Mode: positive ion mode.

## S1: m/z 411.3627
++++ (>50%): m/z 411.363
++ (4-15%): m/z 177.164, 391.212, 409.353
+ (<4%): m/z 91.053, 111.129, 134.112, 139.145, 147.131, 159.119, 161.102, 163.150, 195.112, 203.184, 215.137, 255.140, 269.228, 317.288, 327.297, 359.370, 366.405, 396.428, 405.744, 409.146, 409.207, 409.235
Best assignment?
Best ion formula, uncertain: C29H47O+. This scan alone may not settle the call. RT = 9.0 min

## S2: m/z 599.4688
++++ (>50%): m/z 411.363 [C29H47O+]
+++ (15-50%): m/z 412.365
++ (4-15%): m/z 317.179, 413.370
+ (<4%): m/z 97.030, 118.093, 155.076, 157.102, 175.133, 264.178, 267.174, 273.194, 318.177, 387.244, 458.310, 496.325, 496.819, 515.334, 525.874, 596.576, 597.473
Annotation?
Composition C38H63O5+; not identified further. This scan alone may not settle the call. Confidence 0.92. RT = 9.0 min

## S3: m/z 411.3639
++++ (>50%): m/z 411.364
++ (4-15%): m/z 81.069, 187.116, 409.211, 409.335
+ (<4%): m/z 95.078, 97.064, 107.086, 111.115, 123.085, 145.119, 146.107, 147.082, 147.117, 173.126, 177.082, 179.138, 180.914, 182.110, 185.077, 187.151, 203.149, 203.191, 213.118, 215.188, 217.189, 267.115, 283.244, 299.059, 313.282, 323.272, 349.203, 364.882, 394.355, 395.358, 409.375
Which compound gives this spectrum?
Best ion formula, uncertain: C29H47O+. This scan alone may not settle the call. RT = 9.0 min

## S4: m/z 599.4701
++++ (>50%): m/z 411.363 [C29H47O+]
+++ (15-50%): m/z 412.365
++ (4-15%): m/z 201.127 [C14H17O+], 317.168, 413.365
+ (<4%): m/z 81.030, 157.106, 173.132, 185.117, 197.210, 214.140, 215.144, 233.172, 244.161, 247.243, 266.198, 313.206, 318.179, 319.189, 330.212, 361.257, 380.245, 409.265, 410.459, 412.318, 596.402, 597.250, 597.412
Annotation?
Composition C38H63O5+; not identified further. This scan alone may not settle the call. Confidence 0.90. RT = 9.0 min

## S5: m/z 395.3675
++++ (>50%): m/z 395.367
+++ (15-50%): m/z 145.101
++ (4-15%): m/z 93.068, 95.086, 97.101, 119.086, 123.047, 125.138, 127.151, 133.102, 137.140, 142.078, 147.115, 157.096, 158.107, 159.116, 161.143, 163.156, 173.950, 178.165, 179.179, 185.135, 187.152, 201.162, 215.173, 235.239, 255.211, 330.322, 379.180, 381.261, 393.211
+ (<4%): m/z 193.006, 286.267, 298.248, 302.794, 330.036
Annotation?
Best ion formula, uncertain: C29H47+. RT = 9.1 min

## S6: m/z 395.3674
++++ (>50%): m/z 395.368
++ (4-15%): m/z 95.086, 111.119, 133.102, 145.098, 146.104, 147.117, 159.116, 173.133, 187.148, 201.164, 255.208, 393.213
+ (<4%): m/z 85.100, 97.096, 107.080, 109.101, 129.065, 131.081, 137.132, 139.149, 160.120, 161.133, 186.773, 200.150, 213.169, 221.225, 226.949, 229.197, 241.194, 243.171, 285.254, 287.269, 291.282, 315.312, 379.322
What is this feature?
Best ion formula, uncertain: C29H47+. RT = 9.1 min

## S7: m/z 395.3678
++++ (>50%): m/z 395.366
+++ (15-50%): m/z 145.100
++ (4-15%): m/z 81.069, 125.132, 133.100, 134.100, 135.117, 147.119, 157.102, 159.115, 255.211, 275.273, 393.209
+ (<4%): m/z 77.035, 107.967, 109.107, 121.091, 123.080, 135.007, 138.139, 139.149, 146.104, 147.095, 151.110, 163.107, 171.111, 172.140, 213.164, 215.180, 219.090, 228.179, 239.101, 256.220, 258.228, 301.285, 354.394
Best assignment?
Composition C29H47+; not identified further. This scan alone may not settle the call. RT = 9.1 min

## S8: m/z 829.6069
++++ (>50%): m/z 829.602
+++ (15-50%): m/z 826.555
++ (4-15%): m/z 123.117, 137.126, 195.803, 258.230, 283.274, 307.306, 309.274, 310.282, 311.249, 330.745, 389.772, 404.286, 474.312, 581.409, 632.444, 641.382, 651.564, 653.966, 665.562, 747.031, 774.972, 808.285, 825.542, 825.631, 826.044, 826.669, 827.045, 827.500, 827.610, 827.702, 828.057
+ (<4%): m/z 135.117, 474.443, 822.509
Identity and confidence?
Small ions: 135.117 C10H15+, 123.117 C9H15+. No formula scored well. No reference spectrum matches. RT = 9.2 min

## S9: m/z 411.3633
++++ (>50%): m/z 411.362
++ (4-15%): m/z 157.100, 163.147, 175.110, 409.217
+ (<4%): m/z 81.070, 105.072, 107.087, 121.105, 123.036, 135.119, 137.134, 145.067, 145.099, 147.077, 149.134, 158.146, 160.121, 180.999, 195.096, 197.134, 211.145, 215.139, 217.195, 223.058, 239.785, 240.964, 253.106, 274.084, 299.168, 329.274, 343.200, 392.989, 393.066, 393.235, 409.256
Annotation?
Best ion formula, uncertain: C29H47O+. This scan alone may not settle the call. RT = 9.5 min

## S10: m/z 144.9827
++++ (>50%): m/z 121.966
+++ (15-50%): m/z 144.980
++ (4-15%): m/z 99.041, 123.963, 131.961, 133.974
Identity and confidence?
Reads as inorganic or metal-containing ion. Confidence 0.80. RT = 9.5 min

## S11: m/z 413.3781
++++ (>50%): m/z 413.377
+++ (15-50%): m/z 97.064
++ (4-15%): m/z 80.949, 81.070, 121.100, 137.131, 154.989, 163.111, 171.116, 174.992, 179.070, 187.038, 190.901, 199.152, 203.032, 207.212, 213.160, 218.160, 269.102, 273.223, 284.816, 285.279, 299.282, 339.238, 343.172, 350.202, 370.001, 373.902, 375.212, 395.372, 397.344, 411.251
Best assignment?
Composition C29H49O+; not identified further. RT = 9.7 min

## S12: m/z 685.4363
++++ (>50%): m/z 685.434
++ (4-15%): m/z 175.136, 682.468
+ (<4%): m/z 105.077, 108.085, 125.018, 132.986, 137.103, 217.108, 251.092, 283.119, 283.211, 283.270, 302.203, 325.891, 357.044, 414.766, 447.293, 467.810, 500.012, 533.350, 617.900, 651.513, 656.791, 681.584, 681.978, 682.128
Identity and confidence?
Composition C42H63NaO4P+; not identified further. This ion alone may not settle the call. RT = 10.0 min

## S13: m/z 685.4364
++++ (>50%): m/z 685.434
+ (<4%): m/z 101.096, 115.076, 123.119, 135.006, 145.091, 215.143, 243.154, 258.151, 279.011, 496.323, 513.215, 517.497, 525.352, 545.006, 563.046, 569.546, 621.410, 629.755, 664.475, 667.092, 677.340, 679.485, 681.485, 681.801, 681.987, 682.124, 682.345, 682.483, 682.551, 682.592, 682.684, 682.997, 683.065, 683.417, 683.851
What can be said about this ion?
Composition C42H63NaO4P+; not identified further. This ion alone may not settle the call. RT = 10.0 min

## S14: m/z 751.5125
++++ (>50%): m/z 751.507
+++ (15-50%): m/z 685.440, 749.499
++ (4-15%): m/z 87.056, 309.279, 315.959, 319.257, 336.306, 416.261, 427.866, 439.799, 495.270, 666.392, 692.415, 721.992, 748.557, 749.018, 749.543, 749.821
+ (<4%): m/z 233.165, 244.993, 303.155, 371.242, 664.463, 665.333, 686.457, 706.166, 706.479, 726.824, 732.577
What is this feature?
Best ion formula, uncertain: C44H72NaO8+. RT = 10.1 min

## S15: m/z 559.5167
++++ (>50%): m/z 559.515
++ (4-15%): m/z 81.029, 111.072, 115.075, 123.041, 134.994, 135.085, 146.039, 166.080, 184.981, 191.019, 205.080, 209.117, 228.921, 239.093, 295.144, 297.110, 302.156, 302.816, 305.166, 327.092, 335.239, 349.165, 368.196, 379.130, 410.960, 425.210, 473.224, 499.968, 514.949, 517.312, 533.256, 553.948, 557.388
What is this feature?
Best ion formula, uncertain: C34H68N2NaO2+. This ion alone may not settle the call. RT = 10.3 min
